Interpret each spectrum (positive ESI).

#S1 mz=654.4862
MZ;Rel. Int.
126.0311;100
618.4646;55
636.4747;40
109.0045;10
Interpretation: C37H69NO6P+; most likely C37H68NO6P as [M+H]+. No structure assigned. Likely class: Prenol lipids. Estimated probability 0.72. tR 548 s.
Peak assignments: 109.0045: C2H6O3P+; 126.0311: C2H9NO3P+; 618.4646: C37H65NO4P+; 636.4747: C37H67NO5P+
Structure candidates for C37H68NO6P [M+H]+, most likely first: 14% CC(CCC(O)C(O)C(O)COP(=O)(O)CCN)C1CCC2(C)C1CCC1(C)C2CCC2C3(C)CCCC(C)(C)C3CCC21C (in silico); 86% none of these

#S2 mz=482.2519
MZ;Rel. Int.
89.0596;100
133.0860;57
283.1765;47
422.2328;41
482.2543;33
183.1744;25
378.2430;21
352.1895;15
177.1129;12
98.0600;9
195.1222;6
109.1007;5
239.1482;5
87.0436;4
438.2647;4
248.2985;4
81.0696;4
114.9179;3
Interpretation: C26H37NNaO6+; most likely C26H37NO6 as [M+Na]+. No structure assigned. This scan alone may not settle the call. Estimated probability 0.76. tR 552 s.
Peak assignments: 87.0436: C4H7O2+; 98.0600: C5H8NO+; 109.1007: C8H13+; 183.1744: C12H23O+; 195.1222: C8H19O5+; 239.1482: C10H23O6+; 378.2430: C25H32NO2+; 422.2328: C26H32NO4+; 482.2543: precursor
Structure candidates for C26H37NO6 [M+Na]+, most likely first: 46% Spliceostatin E, CC(=O)OC(C)C=CC(=O)NC1CC(C)C(CC=C(C)C=CC2CC(C)=CC(=O)O2)OC1C; 54% none of these

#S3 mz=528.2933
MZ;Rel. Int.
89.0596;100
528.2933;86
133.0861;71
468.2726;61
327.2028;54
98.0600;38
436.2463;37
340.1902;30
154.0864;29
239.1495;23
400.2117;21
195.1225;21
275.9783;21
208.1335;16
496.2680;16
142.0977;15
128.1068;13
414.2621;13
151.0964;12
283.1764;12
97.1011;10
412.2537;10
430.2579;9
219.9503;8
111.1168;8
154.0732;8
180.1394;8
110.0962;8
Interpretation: Ion formula probably C28H43NNaO7+. Estimated probability 0.60. tR 547 s.
Peak assignments: 97.1011: C7H13+; 98.0600: C5H8NO+; 110.0962: C7H12N+; 111.1168: C8H15+; 128.1068: C7H14NO+; 151.0964: C6H15O4+; 154.0864: C8H12NO2+; 195.1225: C8H19O5+; 208.1335: C12H18NO2+; 239.1495: C10H23O6+; 340.1902: C21H26NO3+; 400.2117: C23H30NO5+; 414.2621: C23H37NNaO4+; 436.2463: C25H35NNaO4+; 468.2726: C26H39NNaO5+; 496.2680: C27H39NNaO6+; 528.2933: precursor
Structure candidates for C28H43NO7 [M+Na]+, most likely first: 38% CC(=O)OC(C)C=CC(=O)NC1CC(C)C(CC=C(C)C=CC2OC(C)(C)CC3(CO3)C2O)OC1C; 3% CCC1CC2(CO2)C(O)C(C=CC(C)=CCC2OC(C)C(NC(=O)C=CC(C)OC(C)=O)CC2C)O1; 3% C=C1CC(C)(OC)OC(C=CC(C)=CCC2OC(C)C(NC(=O)C=CC(C)OC(C)=O)CC2C)C1O; 56% none of these

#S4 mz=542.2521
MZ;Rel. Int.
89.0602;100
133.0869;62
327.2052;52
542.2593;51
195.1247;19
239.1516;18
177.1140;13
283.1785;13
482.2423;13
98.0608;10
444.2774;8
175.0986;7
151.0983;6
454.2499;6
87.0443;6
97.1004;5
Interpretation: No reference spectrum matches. No formula scored well. Fragments with one fitting formula: 89.0602 C4H9O2+, 87.0443 C4H7O2+. tR 558 s.

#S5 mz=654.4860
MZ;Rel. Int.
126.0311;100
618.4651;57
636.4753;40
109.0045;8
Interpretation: C37H69NO6P+; most likely C37H68NO6P as [M+H]+. No structure assigned. Likely class: Prenol lipids. Estimated probability 0.72. tR 552 s.
Peak assignments: 109.0045: C2H6O3P+; 126.0311: C2H9NO3P+; 618.4651: C37H65NO4P+; 636.4753: C37H67NO5P+
Structure candidates for C37H68NO6P [M+H]+, most likely first: 14% CC(CCC(O)C(O)C(O)COP(=O)(O)CCN)C1CCC2(C)C1CCC1(C)C2CCC2C3(C)CCCC(C)(C)C3CCC21C (in silico); 86% none of these

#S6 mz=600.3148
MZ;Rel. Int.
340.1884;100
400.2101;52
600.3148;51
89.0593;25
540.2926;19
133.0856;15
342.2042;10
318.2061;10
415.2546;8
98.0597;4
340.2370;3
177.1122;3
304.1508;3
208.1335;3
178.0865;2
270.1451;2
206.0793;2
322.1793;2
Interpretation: Tentatively CC(=O)OC(C)C=CC(=O)NC1CC(C)C(CC=C(C)C=CC2OC(CC(=O)CCCO)CC3(CO3)C2O)OC1C or a related isomer (C31H47NO9, [M+Na]+). Likely class: Organooxygen compounds. Estimated probability 0.52. tR 546 s.
Peak assignments: 318.2061: C19H28NO3+; 340.1884: C19H27NNaO3+; 342.2042: C19H29NNaO3+; 400.2101: C21H31NNaO5+; 540.2926: C29H43NNaO7+; 600.3148: precursor
Structure candidates for C31H47NO9 [M+Na]+, most likely first: 40% CC(=O)OC(C)C=CC(=O)NC1CC(C)C(CC=C(C)C=CC2OC(CC(=O)CCCO)CC3(CO3)C2O)OC1C; 60% none of these

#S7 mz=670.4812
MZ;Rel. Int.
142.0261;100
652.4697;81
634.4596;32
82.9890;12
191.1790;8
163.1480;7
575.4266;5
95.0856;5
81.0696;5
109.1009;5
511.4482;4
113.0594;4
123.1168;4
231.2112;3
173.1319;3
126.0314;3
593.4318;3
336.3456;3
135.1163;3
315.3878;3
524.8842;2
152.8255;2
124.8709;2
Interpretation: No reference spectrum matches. Tentative formulas, best first: C37H69NO7P+ (87% of fragment height); C39H64N3O6+ (85% of fragment height). The first would be C37H68NO7P as [M+H]+. If C37H69NO7P+: fragments: 652.4697 C37H67NO6P+, 634.4596 C37H65NO5P+, 191.1790 C14H23+, 163.1480 C12H19+, 142.0261 C2H9NO4P+, 109.1009 C8H13+, 95.0856 C7H11+, 82.9890 H4O3P+, 81.0696 C6H9+. Neutral losses: H2O to 652.4697, 2 H2O to 634.4596. tR 552 s.

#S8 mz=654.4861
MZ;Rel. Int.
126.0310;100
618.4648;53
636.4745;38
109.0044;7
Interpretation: C37H69NO6P+; most likely C37H68NO6P as [M+H]+. No structure assigned. Likely class: Prenol lipids. Estimated probability 0.72. tR 544 s.
Peak assignments: 109.0044: C2H6O3P+; 126.0310: C2H9NO3P+; 618.4648: C37H65NO4P+; 636.4745: C37H67NO5P+
Structure candidates for C37H68NO6P [M+H]+, most likely first: 14% CC(CCC(O)C(O)C(O)COP(=O)(O)CCN)C1CCC2(C)C1CCC1(C)C2CCC2C3(C)CCCC(C)(C)C3CCC21C (in silico); 86% none of these

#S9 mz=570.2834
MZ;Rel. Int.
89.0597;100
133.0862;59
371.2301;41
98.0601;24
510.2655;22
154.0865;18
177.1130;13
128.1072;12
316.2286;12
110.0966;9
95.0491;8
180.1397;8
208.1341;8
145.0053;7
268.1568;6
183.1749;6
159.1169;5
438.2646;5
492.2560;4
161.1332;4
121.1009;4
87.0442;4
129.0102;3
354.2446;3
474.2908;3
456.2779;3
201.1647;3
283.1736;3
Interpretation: Ion formula probably C27H44N3O8S+. This spectrum alone may not be enough to confirm it. Estimated probability 0.52. tR 551 s.
Peak assignments: 95.0491: C6H7O+; 98.0601: C5H8NO+; 110.0966: C7H12N+; 121.1009: C9H13+; 128.1072: C7H14NO+; 154.0865: C8H12NO2+; 159.1169: C12H15+; 161.1332: C12H17+; 183.1749: C12H23O+; 208.1341: C12H18NO2+; 371.2301: C19H33NO6+•

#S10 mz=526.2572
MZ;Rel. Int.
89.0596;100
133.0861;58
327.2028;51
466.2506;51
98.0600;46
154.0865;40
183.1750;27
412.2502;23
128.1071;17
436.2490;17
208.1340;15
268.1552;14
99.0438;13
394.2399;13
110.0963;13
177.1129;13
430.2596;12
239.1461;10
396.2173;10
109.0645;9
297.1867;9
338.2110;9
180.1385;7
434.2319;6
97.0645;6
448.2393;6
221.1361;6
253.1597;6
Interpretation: Ion formula probably C27H41ClNO7+. Estimated probability 0.71. tR 554 s.
Peak assignments: 97.0645: C6H9O+; 98.0600: C5H8NO+; 99.0438: C5H7O2+; 109.0645: C7H9O+; 110.0963: C7H12N+; 128.1071: C7H14NO+; 154.0865: C8H12NO2+; 180.1385: C11H18NO+; 183.1750: C12H23O+; 208.1340: C12H18NO2+; 253.1597: C18H21O+; 268.1552: C14H22NO4+; 396.2173: C24H30NO4+; 430.2596: C25H36NO5+; 434.2319: C21H37ClNO6+; 436.2490: C27H34NO4+

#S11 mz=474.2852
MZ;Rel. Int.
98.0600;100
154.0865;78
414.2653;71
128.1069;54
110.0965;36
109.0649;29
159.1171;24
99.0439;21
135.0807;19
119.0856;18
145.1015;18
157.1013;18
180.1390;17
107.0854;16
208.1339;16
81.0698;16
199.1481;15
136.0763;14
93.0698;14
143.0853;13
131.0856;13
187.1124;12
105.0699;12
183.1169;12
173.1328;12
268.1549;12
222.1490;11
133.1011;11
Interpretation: Tentatively CC(=O)OC(C)C=CC(=O)NC1CC(C)C(CC=C(C)C=CC2OC(C)CC3(CO3)C2O)OC1C or a related isomer (C27H41NO7, [M+H-H2O]+). Estimated probability 0.51. tR 537 s.
Peak assignments: 81.0698: C6H9+; 93.0698: C7H9+; 98.0600: C5H8NO+; 99.0439: C5H7O2+; 105.0699: C8H9+; 107.0854: C8H11+; 109.0649: C7H9O+; 110.0965: C7H12N+; 119.0856: C9H11+; 128.1069: C7H14NO+; 131.0856: C10H11+; 133.1011: C10H13+; 135.0807: C9H11O+; 136.0763: C8H10NO+; 143.0853: C11H11+; 145.1015: C11H13+; 154.0865: C8H12NO2+; 157.1013: C12H13+; 159.1171: C12H15+; 173.1328: C13H17+; 180.1390: C11H18NO+; 183.1169: C14H15+; 187.1124: C13H15O+; 199.1481: C15H19+; 208.1339: C12H18NO2+; 222.1490: C13H20NO2+; 268.1549: C14H22NO4+; 414.2653: C25H36NO4+
Structure candidates, most likely first: 11% CC(=O)OC(C)C=CC(=O)NC1CC(C)C(CC=C(C)C=CC2OC(C)CC3(CO3)C2O)OC1C as [M+H-H2O]+; 4% CC(=O)OC(C)C=CC(=O)NC1CC(C)C(CC=C(C)C=CC2CC3(CO3)CC(C)(O)O2)OC1C as [M+H-H2O]+; 3% CC(=O)OC(C)C=CC(=O)NC1CC(C)C(CC=C(C)C=CC2CC3(C=C(C)O2)CO3)OC1C as [M+H]+ (in silico); 82% none of these

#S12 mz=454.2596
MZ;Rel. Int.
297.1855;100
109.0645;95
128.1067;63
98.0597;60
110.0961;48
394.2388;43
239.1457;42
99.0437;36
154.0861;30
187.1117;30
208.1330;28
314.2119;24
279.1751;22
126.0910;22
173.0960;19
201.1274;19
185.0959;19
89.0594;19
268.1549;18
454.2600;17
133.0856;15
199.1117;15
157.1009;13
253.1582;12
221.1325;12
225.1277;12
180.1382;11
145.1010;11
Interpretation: Tentatively C=C1CC2(CO2)C(O)C(C=CC(C)=CCC2OC(C)C(NC(=O)C=CC(C)OC(C)=O)CC2C)O1 or a related isomer (C27H39NO7, [M+H-2H2O]+). Estimated probability 0.51. tR 555 s.
Peak assignments: 98.0597: C5H8NO+; 99.0437: C5H7O2+; 109.0645: C7H9O+; 110.0961: C7H12N+; 126.0910: C7H12NO+; 128.1067: C7H14NO+; 145.1010: C11H13+; 154.0861: C8H12NO2+; 157.1009: C12H13+; 173.0960: C12H13O+; 180.1382: C11H18NO+; 185.0959: C13H13O+; 187.1117: C13H15O+; 199.1117: C14H15O+; 201.1274: C14H17O+; 208.1330: C12H18NO2+; 221.1325: C17H17+; 225.1277: C16H17O+; 253.1582: C18H21O+; 268.1549: C14H22NO4+; 279.1751: C20H23O+; 297.1855: C20H25O2+; 314.2119: C20H28NO2+; 394.2388: C25H32NO3+; 454.2600: precursor
Structure candidates for C27H39NO7 [M+H-2H2O]+, most likely first: 32% C=C1CC2(CO2)C(O)C(C=CC(C)=CCC2OC(C)C(NC(=O)C=CC(C)OC(C)=O)CC2C)O1; 68% none of these

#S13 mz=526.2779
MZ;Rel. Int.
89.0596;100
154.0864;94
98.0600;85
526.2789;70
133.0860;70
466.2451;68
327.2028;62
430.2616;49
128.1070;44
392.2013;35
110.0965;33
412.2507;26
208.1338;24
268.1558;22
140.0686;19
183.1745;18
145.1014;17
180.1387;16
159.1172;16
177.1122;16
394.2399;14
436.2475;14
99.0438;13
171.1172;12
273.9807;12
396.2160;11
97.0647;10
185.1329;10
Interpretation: Ion formula probably C28H41NNaO7+. This scan alone may not settle the call. Estimated probability 0.80. tR 549 s.
Peak assignments: 97.0647: C6H9O+; 98.0600: C5H8NO+; 99.0438: C5H7O2+; 110.0965: C7H12N+; 128.1070: C7H14NO+; 140.0686: C5H11NNaO2+; 145.1014: C11H13+; 154.0864: C8H12NO2+; 159.1172: C12H15+; 171.1172: C13H15+; 180.1387: C11H18NO+; 183.1745: C12H23O+; 185.1329: C14H17+; 208.1338: C12H18NO2+; 526.2789: precursor
Structure candidates for C28H41NO7 [M+Na]+, most likely first: 14% CC(=O)OC(C)C=CC(=O)NC1CC(C)C(CC=C(C)C=CC2CC3(CO3)CC(CC=O)O2)OC1C; 14% Spliceostatin B, C=C1CC(C=CC(C)=CCC2OC(C)C(NC(=O)C=CC(C)OC(C)=O)CC2C)OC(CC(=O)O)C1; 13% CC(=O)OC(C)C=CC(=O)NC1CC(C)C(CC=C(C)C=CC2OC3(CC3)CC3(CO3)C2O)OC1C; 59% none of these

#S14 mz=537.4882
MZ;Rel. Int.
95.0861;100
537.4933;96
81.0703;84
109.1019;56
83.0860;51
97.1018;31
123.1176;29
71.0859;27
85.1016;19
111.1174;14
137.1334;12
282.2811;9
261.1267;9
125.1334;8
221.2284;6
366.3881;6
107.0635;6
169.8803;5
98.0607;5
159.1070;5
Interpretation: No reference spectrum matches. No formula scored well. Fragments with one fitting formula: 111.1174 C8H15+, 95.0861 C7H11+, 85.1016 C6H13+, 83.0860 C6H11+, 81.0703 C6H9+, 71.0859 C5H11+. tR 546 s.

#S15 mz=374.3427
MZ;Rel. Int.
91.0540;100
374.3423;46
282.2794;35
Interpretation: C25H44NO+; most likely C25H44NO as [M]+. No structure assigned. Likely class: Benzene and substituted derivatives. Estimated probability 0.84. tR 546 s.
Peak assignments: 91.0540: C7H7+; 282.2794: C18H36NO+; 374.3423: precursor
Structure candidates for C25H44NO [M]+, most likely first: 49% benzyl-hexadecanoyl-dimethylazanium, CCCCCCCCCCCCCCCC(=O)[N+](C)(C)Cc1ccccc1; 4% CC(=O)CCCCCCCCCCCCCC[N+](C)(C)Cc1ccccc1 (in silico); 47% none of these

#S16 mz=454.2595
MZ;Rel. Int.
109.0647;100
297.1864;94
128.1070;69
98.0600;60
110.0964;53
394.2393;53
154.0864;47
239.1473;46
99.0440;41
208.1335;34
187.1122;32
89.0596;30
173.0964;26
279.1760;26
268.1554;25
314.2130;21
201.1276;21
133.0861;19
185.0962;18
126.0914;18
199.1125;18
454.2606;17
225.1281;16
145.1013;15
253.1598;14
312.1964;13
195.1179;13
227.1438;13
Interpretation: Tentatively C=C1CC2(CO2)C(O)C(C=CC(C)=CCC2OC(C)C(NC(=O)C=CC(C)OC(C)=O)CC2C)O1 or a related isomer (C27H39NO7, [M+H-2H2O]+). Estimated probability 0.50. tR 543 s.
Peak assignments: 98.0600: C5H8NO+; 99.0440: C5H7O2+; 109.0647: C7H9O+; 110.0964: C7H12N+; 126.0914: C7H12NO+; 128.1070: C7H14NO+; 145.1013: C11H13+; 154.0864: C8H12NO2+; 173.0964: C12H13O+; 185.0962: C13H13O+; 187.1122: C13H15O+; 199.1125: C14H15O+; 201.1276: C14H17O+; 208.1335: C12H18NO2+; 225.1281: C16H17O+; 227.1438: C16H19O+; 268.1554: C14H22NO4+; 312.1964: C20H26NO2+; 454.2606: precursor
Structure candidates for C27H39NO7 [M+H-2H2O]+, most likely first: 32% C=C1CC2(CO2)C(O)C(C=CC(C)=CCC2OC(C)C(NC(=O)C=CC(C)OC(C)=O)CC2C)O1; 68% none of these

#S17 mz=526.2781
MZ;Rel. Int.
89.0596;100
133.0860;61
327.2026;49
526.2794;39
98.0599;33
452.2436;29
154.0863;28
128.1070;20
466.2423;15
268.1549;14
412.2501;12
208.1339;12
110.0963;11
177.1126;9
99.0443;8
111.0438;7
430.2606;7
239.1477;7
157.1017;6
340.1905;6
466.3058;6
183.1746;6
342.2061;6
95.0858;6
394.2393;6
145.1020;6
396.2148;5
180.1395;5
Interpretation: Ion formula probably C28H41NNaO7+. This ion alone may not settle the call. Estimated probability 0.78. tR 537 s.
Peak assignments: 95.0858: C7H11+; 98.0599: C5H8NO+; 99.0443: C5H7O2+; 110.0963: C7H12N+; 111.0438: C6H7O2+; 128.1070: C7H14NO+; 145.1020: C11H13+; 154.0863: C8H12NO2+; 157.1017: C12H13+; 183.1746: C12H23O+; 208.1339: C12H18NO2+; 268.1549: C14H22NO4+; 340.1905: C21H26NO3+; 342.2061: C21H28NO3+; 396.2148: C22H31NNaO4+; 452.2436: C27H34NO5+; 526.2794: precursor

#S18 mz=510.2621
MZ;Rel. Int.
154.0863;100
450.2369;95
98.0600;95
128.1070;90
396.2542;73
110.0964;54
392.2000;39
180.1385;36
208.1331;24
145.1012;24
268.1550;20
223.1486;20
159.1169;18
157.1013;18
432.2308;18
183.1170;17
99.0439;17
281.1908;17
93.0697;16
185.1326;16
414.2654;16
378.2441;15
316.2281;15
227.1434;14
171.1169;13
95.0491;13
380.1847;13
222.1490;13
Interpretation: C27H41ClNO6+; most likely C27H40ClNO6 as [M+H]+. No structure assigned. Estimated probability 0.85. tR 544 s.
Peak assignments: 93.0697: C7H9+; 95.0491: C6H7O+; 98.0600: C5H8NO+; 99.0439: C5H7O2+; 110.0964: C7H12N+; 128.1070: C7H14NO+; 145.1012: C11H13+; 154.0863: C8H12NO2+; 157.1013: C12H13+; 159.1169: C12H15+; 171.1169: C13H15+; 180.1385: C11H18NO+; 183.1170: C14H15+; 185.1326: C14H17+; 208.1331: C12H18NO2+; 222.1490: C13H20NO2+; 223.1486: C17H19+; 227.1434: C16H19O+; 268.1550: C14H22NO4+; 281.1908: C20H25O+; 316.2281: C20H30NO2+; 378.2441: C25H32NO2+; 380.1847: C17H31ClNO6+; 392.2000: C22H31ClNO3+; 396.2542: C25H34NO3+; 414.2654: C25H36NO4+; 432.2308: C25H35ClNO3+

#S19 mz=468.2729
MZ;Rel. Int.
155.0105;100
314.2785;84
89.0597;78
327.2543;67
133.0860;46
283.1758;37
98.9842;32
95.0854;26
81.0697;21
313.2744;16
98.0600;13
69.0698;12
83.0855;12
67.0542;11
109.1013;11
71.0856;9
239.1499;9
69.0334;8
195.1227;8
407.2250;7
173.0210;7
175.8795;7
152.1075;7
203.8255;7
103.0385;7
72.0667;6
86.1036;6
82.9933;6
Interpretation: C21H43NO8P+; most likely C21H42NO8P as [M+H]+. No structure assigned. Likely class: Glycerophospholipids. Estimated probability 0.96. tR 556 s.
Peak assignments: 67.0542: C5H7+; 69.0334: C4H5O+; 69.0698: C5H9+; 71.0856: C5H11+; 81.0697: C6H9+; 83.0855: C6H11+; 89.0597: C4H9O2+; 95.0854: C7H11+; 98.0600: C5H8NO+; 98.9842: H4O4P+; 103.0385: C4H7O3+; 109.1013: C8H13+; 133.0860: C6H13O3+; 152.1075: C9H14NO+; 155.0105: C3H8O5P+; 173.0210: C3H10O6P+; 195.1227: C8H19O5+; 313.2744: C19H37O3+

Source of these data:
Species: Burkholderia
Mass spectrometer: Orbitrap ID-X
Preparation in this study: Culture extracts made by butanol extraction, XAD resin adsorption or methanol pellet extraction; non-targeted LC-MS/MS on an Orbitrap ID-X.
Medium: M9
Method: Orbitrap ID-X LC-MS/MS
Extract: butanol
Study: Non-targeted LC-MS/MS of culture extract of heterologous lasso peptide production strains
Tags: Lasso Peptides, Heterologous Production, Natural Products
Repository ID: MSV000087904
